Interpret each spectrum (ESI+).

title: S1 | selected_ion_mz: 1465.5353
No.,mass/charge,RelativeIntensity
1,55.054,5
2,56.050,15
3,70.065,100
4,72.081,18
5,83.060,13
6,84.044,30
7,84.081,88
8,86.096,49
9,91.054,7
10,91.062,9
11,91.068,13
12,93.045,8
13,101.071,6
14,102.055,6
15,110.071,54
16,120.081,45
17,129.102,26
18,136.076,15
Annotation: Small ions: 136.076 C8H10NO+, 129.102 C6H13N2O+, 120.081 C8H10N+, 110.071 C5H8N3+, 102.055 C4H8NO2+, 101.071 C4H9N2O+, 93.045 C5H5N2+, 91.054 C7H7+, 86.096 C5H12N+, 84.081 C5H10N+, 84.044 C4H6NO+, 83.060 C4H7N2+, 72.081 C4H10N+, 70.065 C4H8N+, 56.050 C3H6N+, 55.054 C4H7+. Commonly read as 120.081 (phenylalanine immonium), 110.071 (histidine immonium), 86.096 (leucine or isoleucine immonium), though other structures fit. tR 4.9 min.

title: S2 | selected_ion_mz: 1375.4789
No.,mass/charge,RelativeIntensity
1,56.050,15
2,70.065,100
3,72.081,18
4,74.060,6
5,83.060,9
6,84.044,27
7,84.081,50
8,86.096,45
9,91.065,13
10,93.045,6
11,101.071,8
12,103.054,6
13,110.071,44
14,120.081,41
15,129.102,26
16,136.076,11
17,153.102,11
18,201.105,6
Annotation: Small ions: 153.102 C8H13N2O+, 136.076 C8H10NO+, 129.102 C6H13N2O+, 120.081 C8H10N+, 110.071 C5H8N3+, 103.054 C8H7+, 101.071 C4H9N2O+, 93.045 C5H5N2+, 86.096 C5H12N+, 84.081 C5H10N+, 84.044 C4H6NO+, 83.060 C4H7N2+, 74.060 C3H8NO+, 72.081 C4H10N+, 70.065 C4H8N+, 56.050 C3H6N+. Commonly read as 120.081 (phenylalanine immonium), 110.071 (histidine immonium), 86.096 (leucine or isoleucine immonium), though other structures fit. tR 5.0 min.

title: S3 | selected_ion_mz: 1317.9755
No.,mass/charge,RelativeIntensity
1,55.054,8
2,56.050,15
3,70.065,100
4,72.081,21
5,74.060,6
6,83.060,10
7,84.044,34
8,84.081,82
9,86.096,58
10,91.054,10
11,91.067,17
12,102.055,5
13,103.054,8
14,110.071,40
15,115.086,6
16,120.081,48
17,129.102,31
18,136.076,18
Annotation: Small ions: 136.076 C8H10NO+, 129.102 C6H13N2O+, 120.081 C8H10N+, 115.086 C5H11N2O+, 110.071 C5H8N3+, 103.054 C8H7+, 102.055 C4H8NO2+, 91.054 C7H7+, 86.096 C5H12N+, 84.081 C5H10N+, 84.044 C4H6NO+, 83.060 C4H7N2+, 74.060 C3H8NO+, 72.081 C4H10N+, 70.065 C4H8N+, 56.050 C3H6N+, 55.054 C4H7+. Commonly read as 136.076 (tyrosine immonium), 120.081 (phenylalanine immonium), 110.071 (histidine immonium), though other structures fit. tR 4.9 min.

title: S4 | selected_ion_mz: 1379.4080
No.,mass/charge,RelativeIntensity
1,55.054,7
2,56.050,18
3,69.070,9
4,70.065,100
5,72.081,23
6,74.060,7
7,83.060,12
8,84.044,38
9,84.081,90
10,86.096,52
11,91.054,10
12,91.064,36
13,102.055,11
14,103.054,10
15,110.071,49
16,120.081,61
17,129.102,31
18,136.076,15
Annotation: Small ions: 136.076 C8H10NO+, 129.102 C6H13N2O+, 120.081 C8H10N+, 110.071 C5H8N3+, 103.054 C8H7+, 102.055 C4H8NO2+, 91.054 C7H7+, 86.096 C5H12N+, 84.081 C5H10N+, 84.044 C4H6NO+, 83.060 C4H7N2+, 74.060 C3H8NO+, 72.081 C4H10N+, 70.065 C4H8N+, 69.070 C5H9+, 56.050 C3H6N+, 55.054 C4H7+. Commonly read as 120.081 (phenylalanine immonium), 110.071 (histidine immonium), 86.096 (leucine or isoleucine immonium), though other structures fit. tR 4.9 min.

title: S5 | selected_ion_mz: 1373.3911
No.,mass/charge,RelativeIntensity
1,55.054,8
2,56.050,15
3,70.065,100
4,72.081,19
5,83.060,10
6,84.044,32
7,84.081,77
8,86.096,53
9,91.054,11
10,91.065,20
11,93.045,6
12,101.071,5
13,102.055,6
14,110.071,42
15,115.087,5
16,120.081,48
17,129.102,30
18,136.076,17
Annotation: Small ions: 136.076 C8H10NO+, 129.102 C6H13N2O+, 120.081 C8H10N+, 110.071 C5H8N3+, 102.055 C4H8NO2+, 101.071 C4H9N2O+, 93.045 C5H5N2+, 91.054 C7H7+, 86.096 C5H12N+, 84.081 C5H10N+, 84.044 C4H6NO+, 83.060 C4H7N2+, 72.081 C4H10N+, 70.065 C4H8N+, 56.050 C3H6N+, 55.054 C4H7+. Commonly read as 136.076 (tyrosine immonium), 120.081 (phenylalanine immonium), 110.071 (histidine immonium), though other structures fit. tR 5.0 min.

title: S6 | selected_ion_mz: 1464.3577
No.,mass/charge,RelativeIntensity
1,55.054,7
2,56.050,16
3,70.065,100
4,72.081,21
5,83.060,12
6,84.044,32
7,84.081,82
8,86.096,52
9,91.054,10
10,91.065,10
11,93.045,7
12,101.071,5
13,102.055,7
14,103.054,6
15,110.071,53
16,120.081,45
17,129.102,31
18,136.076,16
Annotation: Small ions: 136.076 C8H10NO+, 129.102 C6H13N2O+, 120.081 C8H10N+, 110.071 C5H8N3+, 103.054 C8H7+, 102.055 C4H8NO2+, 101.071 C4H9N2O+, 93.045 C5H5N2+, 91.054 C7H7+, 86.096 C5H12N+, 84.081 C5H10N+, 84.044 C4H6NO+, 83.060 C4H7N2+, 72.081 C4H10N+, 70.065 C4H8N+, 56.050 C3H6N+, 55.054 C4H7+. Commonly read as 136.076 (tyrosine immonium), 120.081 (phenylalanine immonium), 110.071 (histidine immonium), though other structures fit. tR 4.9 min.

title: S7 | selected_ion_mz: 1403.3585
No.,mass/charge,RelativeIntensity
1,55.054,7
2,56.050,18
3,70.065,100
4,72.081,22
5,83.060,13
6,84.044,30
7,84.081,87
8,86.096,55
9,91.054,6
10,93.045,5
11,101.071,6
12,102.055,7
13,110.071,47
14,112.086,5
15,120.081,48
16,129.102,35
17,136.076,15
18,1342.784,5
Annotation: Small ions: 136.076 C8H10NO+, 129.102 C6H13N2O+, 120.081 C8H10N+, 110.071 C5H8N3+, 102.055 C4H8NO2+, 101.071 C4H9N2O+, 91.054 C7H7+, 86.096 C5H12N+, 84.081 C5H10N+, 84.044 C4H6NO+, 83.060 C4H7N2+, 72.081 C4H10N+, 70.065 C4H8N+, 56.050 C3H6N+, 55.054 C4H7+. Commonly read as 136.076 (tyrosine immonium), 120.081 (phenylalanine immonium), 110.071 (histidine immonium), though other structures fit. tR 5.0 min.

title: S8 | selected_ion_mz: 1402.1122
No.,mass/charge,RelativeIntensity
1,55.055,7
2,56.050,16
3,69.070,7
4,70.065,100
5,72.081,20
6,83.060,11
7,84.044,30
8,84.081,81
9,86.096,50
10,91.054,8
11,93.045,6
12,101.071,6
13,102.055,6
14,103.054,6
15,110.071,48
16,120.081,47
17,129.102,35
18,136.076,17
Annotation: Small ions: 136.076 C8H10NO+, 129.102 C6H13N2O+, 120.081 C8H10N+, 110.071 C5H8N3+, 103.054 C8H7+, 102.055 C4H8NO2+, 101.071 C4H9N2O+, 93.045 C5H5N2+, 91.054 C7H7+, 86.096 C5H12N+, 84.081 C5H10N+, 84.044 C4H6NO+, 83.060 C4H7N2+, 72.081 C4H10N+, 70.065 C4H8N+, 69.070 C5H9+, 56.050 C3H6N+, 55.055 C4H7+. Commonly read as 136.076 (tyrosine immonium), 120.081 (phenylalanine immonium), 110.071 (histidine immonium), though other structures fit. tR 4.9 min.

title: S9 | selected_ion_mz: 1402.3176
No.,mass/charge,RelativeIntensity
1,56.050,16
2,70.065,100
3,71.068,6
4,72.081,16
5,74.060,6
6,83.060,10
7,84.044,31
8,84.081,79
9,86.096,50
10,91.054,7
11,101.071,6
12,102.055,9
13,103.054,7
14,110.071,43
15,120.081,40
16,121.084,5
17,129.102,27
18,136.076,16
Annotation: Small ions: 136.076 C8H10NO+, 129.102 C6H13N2O+, 120.081 C8H10N+, 110.071 C5H8N3+, 103.054 C8H7+, 102.055 C4H8NO2+, 101.071 C4H9N2O+, 91.054 C7H7+, 86.096 C5H12N+, 84.081 C5H10N+, 84.044 C4H6NO+, 83.060 C4H7N2+, 74.060 C3H8NO+, 72.081 C4H10N+, 70.065 C4H8N+, 56.050 C3H6N+. Commonly read as 136.076 (tyrosine immonium), 120.081 (phenylalanine immonium), 110.071 (histidine immonium), though other structures fit. tR 5.0 min.

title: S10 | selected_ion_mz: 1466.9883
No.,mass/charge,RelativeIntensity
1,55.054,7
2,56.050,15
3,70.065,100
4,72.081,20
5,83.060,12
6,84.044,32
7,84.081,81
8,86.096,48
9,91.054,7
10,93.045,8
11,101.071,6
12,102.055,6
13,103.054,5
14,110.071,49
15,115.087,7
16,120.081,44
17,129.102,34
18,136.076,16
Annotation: Small ions: 136.076 C8H10NO+, 129.102 C6H13N2O+, 120.081 C8H10N+, 115.087 C5H11N2O+, 110.071 C5H8N3+, 103.054 C8H7+, 102.055 C4H8NO2+, 101.071 C4H9N2O+, 93.045 C5H5N2+, 91.054 C7H7+, 86.096 C5H12N+, 84.081 C5H10N+, 84.044 C4H6NO+, 83.060 C4H7N2+, 72.081 C4H10N+, 70.065 C4H8N+, 56.050 C3H6N+, 55.054 C4H7+. Commonly read as 136.076 (tyrosine immonium), 120.081 (phenylalanine immonium), 110.071 (histidine immonium), though other structures fit. tR 4.9 min.

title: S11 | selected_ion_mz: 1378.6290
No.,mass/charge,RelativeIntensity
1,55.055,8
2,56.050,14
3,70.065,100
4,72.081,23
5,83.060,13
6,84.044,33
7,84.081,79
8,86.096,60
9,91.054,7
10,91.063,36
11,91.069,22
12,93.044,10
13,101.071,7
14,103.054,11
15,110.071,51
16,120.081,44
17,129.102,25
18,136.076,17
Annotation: Small ions: 136.076 C8H10NO+, 129.102 C6H13N2O+, 120.081 C8H10N+, 110.071 C5H8N3+, 103.054 C8H7+, 101.071 C4H9N2O+, 93.044 C5H5N2+, 91.054 C7H7+, 86.096 C5H12N+, 84.081 C5H10N+, 84.044 C4H6NO+, 83.060 C4H7N2+, 72.081 C4H10N+, 70.065 C4H8N+, 56.050 C3H6N+, 55.055 C4H7+. Commonly read as 136.076 (tyrosine immonium), 120.081 (phenylalanine immonium), 110.071 (histidine immonium), though other structures fit. tR 4.9 min.

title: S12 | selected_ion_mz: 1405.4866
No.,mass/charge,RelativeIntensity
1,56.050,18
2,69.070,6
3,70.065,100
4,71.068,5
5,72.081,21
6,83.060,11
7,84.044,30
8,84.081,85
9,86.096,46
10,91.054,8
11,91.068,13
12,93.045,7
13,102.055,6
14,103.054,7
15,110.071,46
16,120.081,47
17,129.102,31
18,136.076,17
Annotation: Small ions: 136.076 C8H10NO+, 129.102 C6H13N2O+, 120.081 C8H10N+, 110.071 C5H8N3+, 103.054 C8H7+, 102.055 C4H8NO2+, 93.045 C5H5N2+, 91.054 C7H7+, 86.096 C5H12N+, 84.081 C5H10N+, 84.044 C4H6NO+, 83.060 C4H7N2+, 72.081 C4H10N+, 70.065 C4H8N+, 69.070 C5H9+, 56.050 C3H6N+. Commonly read as 136.076 (tyrosine immonium), 120.081 (phenylalanine immonium), 110.071 (histidine immonium), though other structures fit. tR 4.9 min.

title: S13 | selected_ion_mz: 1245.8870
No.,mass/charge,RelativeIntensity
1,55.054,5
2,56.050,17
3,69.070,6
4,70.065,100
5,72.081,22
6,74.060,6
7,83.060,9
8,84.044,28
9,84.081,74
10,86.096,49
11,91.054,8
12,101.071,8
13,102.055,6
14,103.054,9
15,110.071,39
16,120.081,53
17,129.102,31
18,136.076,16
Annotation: Small ions: 136.076 C8H10NO+, 129.102 C6H13N2O+, 120.081 C8H10N+, 110.071 C5H8N3+, 103.054 C8H7+, 102.055 C4H8NO2+, 101.071 C4H9N2O+, 91.054 C7H7+, 86.096 C5H12N+, 84.081 C5H10N+, 84.044 C4H6NO+, 83.060 C4H7N2+, 74.060 C3H8NO+, 72.081 C4H10N+, 70.065 C4H8N+, 69.070 C5H9+, 56.050 C3H6N+, 55.054 C4H7+. Commonly read as 136.076 (tyrosine immonium), 120.081 (phenylalanine immonium), 110.071 (histidine immonium), though other structures fit. tR 4.9 min.

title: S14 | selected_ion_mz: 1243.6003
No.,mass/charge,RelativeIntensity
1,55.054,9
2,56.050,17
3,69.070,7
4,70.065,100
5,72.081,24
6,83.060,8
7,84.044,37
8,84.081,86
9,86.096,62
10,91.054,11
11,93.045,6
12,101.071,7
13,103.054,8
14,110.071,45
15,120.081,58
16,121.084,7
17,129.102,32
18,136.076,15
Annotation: Small ions: 136.076 C8H10NO+, 129.102 C6H13N2O+, 120.081 C8H10N+, 110.071 C5H8N3+, 103.054 C8H7+, 101.071 C4H9N2O+, 93.045 C5H5N2+, 91.054 C7H7+, 86.096 C5H12N+, 84.081 C5H10N+, 84.044 C4H6NO+, 83.060 C4H7N2+, 72.081 C4H10N+, 70.065 C4H8N+, 69.070 C5H9+, 56.050 C3H6N+, 55.054 C4H7+. Commonly read as 136.076 (tyrosine immonium), 120.081 (phenylalanine immonium), 110.071 (histidine immonium), though other structures fit. tR 4.9 min.

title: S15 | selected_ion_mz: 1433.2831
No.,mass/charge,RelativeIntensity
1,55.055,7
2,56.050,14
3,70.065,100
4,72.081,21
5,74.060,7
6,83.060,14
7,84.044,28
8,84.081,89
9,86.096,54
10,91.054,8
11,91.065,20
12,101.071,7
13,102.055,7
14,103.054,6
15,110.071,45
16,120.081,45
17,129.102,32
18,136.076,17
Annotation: Small ions: 136.076 C8H10NO+, 129.102 C6H13N2O+, 120.081 C8H10N+, 110.071 C5H8N3+, 103.054 C8H7+, 102.055 C4H8NO2+, 101.071 C4H9N2O+, 91.054 C7H7+, 86.096 C5H12N+, 84.081 C5H10N+, 84.044 C4H6NO+, 83.060 C4H7N2+, 74.060 C3H8NO+, 72.081 C4H10N+, 70.065 C4H8N+, 56.050 C3H6N+, 55.055 C4H7+. Commonly read as 136.076 (tyrosine immonium), 120.081 (phenylalanine immonium), 110.071 (histidine immonium), though other structures fit. tR 4.9 min.

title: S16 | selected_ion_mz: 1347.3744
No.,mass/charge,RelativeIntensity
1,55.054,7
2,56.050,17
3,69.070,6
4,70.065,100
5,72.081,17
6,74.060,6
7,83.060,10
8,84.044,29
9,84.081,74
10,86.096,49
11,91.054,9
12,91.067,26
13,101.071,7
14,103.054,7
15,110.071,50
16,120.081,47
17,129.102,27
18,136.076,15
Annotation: Small ions: 136.076 C8H10NO+, 129.102 C6H13N2O+, 120.081 C8H10N+, 110.071 C5H8N3+, 103.054 C8H7+, 101.071 C4H9N2O+, 91.054 C7H7+, 86.096 C5H12N+, 84.081 C5H10N+, 84.044 C4H6NO+, 83.060 C4H7N2+, 74.060 C3H8NO+, 72.081 C4H10N+, 70.065 C4H8N+, 69.070 C5H9+, 56.050 C3H6N+, 55.054 C4H7+. Commonly read as 120.081 (phenylalanine immonium), 110.071 (histidine immonium), 86.096 (leucine or isoleucine immonium), though other structures fit. tR 5.0 min.

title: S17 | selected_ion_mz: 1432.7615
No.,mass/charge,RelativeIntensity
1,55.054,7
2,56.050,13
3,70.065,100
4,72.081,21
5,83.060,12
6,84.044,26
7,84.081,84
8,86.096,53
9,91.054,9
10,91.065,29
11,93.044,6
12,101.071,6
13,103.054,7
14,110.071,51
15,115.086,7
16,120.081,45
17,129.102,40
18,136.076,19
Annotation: Small ions: 136.076 C8H10NO+, 129.102 C6H13N2O+, 120.081 C8H10N+, 115.086 C5H11N2O+, 110.071 C5H8N3+, 103.054 C8H7+, 101.071 C4H9N2O+, 93.044 C5H5N2+, 91.054 C7H7+, 86.096 C5H12N+, 84.081 C5H10N+, 84.044 C4H6NO+, 83.060 C4H7N2+, 72.081 C4H10N+, 70.065 C4H8N+, 56.050 C3H6N+, 55.054 C4H7+. Commonly read as 136.076 (tyrosine immonium), 120.081 (phenylalanine immonium), 110.071 (histidine immonium), though other structures fit. tR 5.0 min.

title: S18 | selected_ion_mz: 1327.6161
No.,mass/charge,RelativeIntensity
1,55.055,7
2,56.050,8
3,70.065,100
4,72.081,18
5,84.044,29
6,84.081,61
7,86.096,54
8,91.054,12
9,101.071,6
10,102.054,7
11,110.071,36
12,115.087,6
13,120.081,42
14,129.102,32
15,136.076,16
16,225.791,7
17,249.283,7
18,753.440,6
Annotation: Small ions: 136.076 C8H10NO+, 129.102 C6H13N2O+, 120.081 C8H10N+, 115.087 C5H11N2O+, 110.071 C5H8N3+, 102.054 C4H8NO2+, 101.071 C4H9N2O+, 91.054 C7H7+, 86.096 C5H12N+, 84.081 C5H10N+, 84.044 C4H6NO+, 72.081 C4H10N+, 70.065 C4H8N+, 56.050 C3H6N+, 55.055 C4H7+. Commonly read as 136.076 (tyrosine immonium), 120.081 (phenylalanine immonium), 110.071 (histidine immonium), though other structures fit. tR 4.9 min.

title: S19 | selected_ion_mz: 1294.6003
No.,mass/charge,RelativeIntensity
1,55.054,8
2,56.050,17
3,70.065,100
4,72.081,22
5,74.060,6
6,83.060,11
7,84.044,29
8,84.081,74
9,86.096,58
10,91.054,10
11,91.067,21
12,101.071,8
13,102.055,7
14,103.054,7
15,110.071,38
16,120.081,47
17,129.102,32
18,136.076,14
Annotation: Small ions: 136.076 C8H10NO+, 129.102 C6H13N2O+, 120.081 C8H10N+, 110.071 C5H8N3+, 103.054 C8H7+, 102.055 C4H8NO2+, 101.071 C4H9N2O+, 91.054 C7H7+, 86.096 C5H12N+, 84.081 C5H10N+, 84.044 C4H6NO+, 83.060 C4H7N2+, 74.060 C3H8NO+, 72.081 C4H10N+, 70.065 C4H8N+, 56.050 C3H6N+, 55.054 C4H7+. Commonly read as 120.081 (phenylalanine immonium), 110.071 (histidine immonium), 86.096 (leucine or isoleucine immonium), though other structures fit. tR 5.0 min.

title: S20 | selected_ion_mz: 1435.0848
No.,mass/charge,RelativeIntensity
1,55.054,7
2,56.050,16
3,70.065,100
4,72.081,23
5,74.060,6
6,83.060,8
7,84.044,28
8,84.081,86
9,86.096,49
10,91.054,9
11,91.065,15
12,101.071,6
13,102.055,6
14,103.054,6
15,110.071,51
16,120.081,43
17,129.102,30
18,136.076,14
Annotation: Small ions: 136.076 C8H10NO+, 129.102 C6H13N2O+, 120.081 C8H10N+, 110.071 C5H8N3+, 103.054 C8H7+, 102.055 C4H8NO2+, 101.071 C4H9N2O+, 91.054 C7H7+, 86.096 C5H12N+, 84.081 C5H10N+, 84.044 C4H6NO+, 83.060 C4H7N2+, 74.060 C3H8NO+, 72.081 C4H10N+, 70.065 C4H8N+, 56.050 C3H6N+, 55.054 C4H7+. Commonly read as 120.081 (phenylalanine immonium), 110.071 (histidine immonium), 86.096 (leucine or isoleucine immonium), though other structures fit. tR 4.9 min.

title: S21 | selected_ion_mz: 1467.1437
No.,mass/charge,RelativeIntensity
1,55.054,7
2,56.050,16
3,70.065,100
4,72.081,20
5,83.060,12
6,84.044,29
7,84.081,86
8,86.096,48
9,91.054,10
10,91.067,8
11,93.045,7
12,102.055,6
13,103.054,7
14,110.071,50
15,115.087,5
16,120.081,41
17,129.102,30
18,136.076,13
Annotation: Small ions: 136.076 C8H10NO+, 129.102 C6H13N2O+, 120.081 C8H10N+, 115.087 C5H11N2O+, 110.071 C5H8N3+, 103.054 C8H7+, 102.055 C4H8NO2+, 93.045 C5H5N2+, 91.054 C7H7+, 86.096 C5H12N+, 84.081 C5H10N+, 84.044 C4H6NO+, 83.060 C4H7N2+, 72.081 C4H10N+, 70.065 C4H8N+, 56.050 C3H6N+, 55.054 C4H7+. Commonly read as 120.081 (phenylalanine immonium), 110.071 (histidine immonium), 86.096 (leucine or isoleucine immonium), though other structures fit. tR 4.9 min.

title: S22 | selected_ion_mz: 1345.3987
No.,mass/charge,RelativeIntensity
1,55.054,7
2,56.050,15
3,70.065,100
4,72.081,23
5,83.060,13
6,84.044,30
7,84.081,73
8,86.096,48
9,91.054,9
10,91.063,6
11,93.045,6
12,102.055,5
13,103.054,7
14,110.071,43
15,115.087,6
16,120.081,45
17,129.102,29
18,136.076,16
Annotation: Small ions: 136.076 C8H10NO+, 129.102 C6H13N2O+, 120.081 C8H10N+, 115.087 C5H11N2O+, 110.071 C5H8N3+, 103.054 C8H7+, 102.055 C4H8NO2+, 93.045 C5H5N2+, 91.054 C7H7+, 86.096 C5H12N+, 84.081 C5H10N+, 84.044 C4H6NO+, 83.060 C4H7N2+, 72.081 C4H10N+, 70.065 C4H8N+, 56.050 C3H6N+, 55.054 C4H7+. Commonly read as 136.076 (tyrosine immonium), 120.081 (phenylalanine immonium), 110.071 (histidine immonium), though other structures fit. tR 4.9 min.

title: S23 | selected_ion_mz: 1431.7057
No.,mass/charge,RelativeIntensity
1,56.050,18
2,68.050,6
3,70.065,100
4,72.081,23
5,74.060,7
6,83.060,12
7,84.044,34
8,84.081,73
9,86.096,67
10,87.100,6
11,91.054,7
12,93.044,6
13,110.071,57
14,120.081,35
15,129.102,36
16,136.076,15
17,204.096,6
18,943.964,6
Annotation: Small ions: 136.076 C8H10NO+, 129.102 C6H13N2O+, 120.081 C8H10N+, 110.071 C5H8N3+, 93.044 C5H5N2+, 91.054 C7H7+, 86.096 C5H12N+, 84.081 C5H10N+, 84.044 C4H6NO+, 83.060 C4H7N2+, 74.060 C3H8NO+, 72.081 C4H10N+, 70.065 C4H8N+, 68.050 C4H6N+, 56.050 C3H6N+. Commonly read as 136.076 (tyrosine immonium), 120.081 (phenylalanine immonium), 110.071 (histidine immonium), though other structures fit. tR 4.9 min.

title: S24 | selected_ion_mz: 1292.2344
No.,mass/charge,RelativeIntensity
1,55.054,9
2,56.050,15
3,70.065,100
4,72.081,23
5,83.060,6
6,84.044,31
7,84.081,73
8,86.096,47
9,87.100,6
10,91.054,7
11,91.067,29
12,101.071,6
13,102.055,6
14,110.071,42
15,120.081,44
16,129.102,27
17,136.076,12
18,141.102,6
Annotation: Small ions: 141.102 C7H13N2O+, 136.076 C8H10NO+, 129.102 C6H13N2O+, 120.081 C8H10N+, 110.071 C5H8N3+, 102.055 C4H8NO2+, 101.071 C4H9N2O+, 91.054 C7H7+, 86.096 C5H12N+, 84.081 C5H10N+, 84.044 C4H6NO+, 83.060 C4H7N2+, 72.081 C4H10N+, 70.065 C4H8N+, 56.050 C3H6N+, 55.054 C4H7+. Commonly read as 120.081 (phenylalanine immonium), 110.071 (histidine immonium), 86.096 (leucine or isoleucine immonium), though other structures fit. tR 5.0 min.

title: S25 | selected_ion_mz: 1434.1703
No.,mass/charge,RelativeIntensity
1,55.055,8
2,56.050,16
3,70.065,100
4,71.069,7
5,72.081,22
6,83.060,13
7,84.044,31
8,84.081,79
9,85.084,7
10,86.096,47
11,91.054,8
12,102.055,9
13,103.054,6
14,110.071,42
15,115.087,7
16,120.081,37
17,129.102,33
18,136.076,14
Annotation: Small ions: 136.076 C8H10NO+, 129.102 C6H13N2O+, 120.081 C8H10N+, 115.087 C5H11N2O+, 110.071 C5H8N3+, 103.054 C8H7+, 102.055 C4H8NO2+, 91.054 C7H7+, 86.096 C5H12N+, 84.081 C5H10N+, 84.044 C4H6NO+, 83.060 C4H7N2+, 72.081 C4H10N+, 70.065 C4H8N+, 56.050 C3H6N+, 55.055 C4H7+. Commonly read as 120.081 (phenylalanine immonium), 110.071 (histidine immonium), 86.096 (leucine or isoleucine immonium), though other structures fit. tR 5.0 min.

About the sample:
Source: Mus musculus
Instrument: Q Exactive
Preparation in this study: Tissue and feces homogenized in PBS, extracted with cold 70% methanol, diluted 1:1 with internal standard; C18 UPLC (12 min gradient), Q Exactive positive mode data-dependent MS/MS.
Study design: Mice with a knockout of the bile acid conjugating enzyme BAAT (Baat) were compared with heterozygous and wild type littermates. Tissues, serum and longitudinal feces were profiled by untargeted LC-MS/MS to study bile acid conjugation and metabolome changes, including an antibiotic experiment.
Extract: 70% methanol
Genotype: wild type
Material: kidney
Data set: BAAT knockout mouse metabolome
Tags: Mouse, bile acid, BAAT
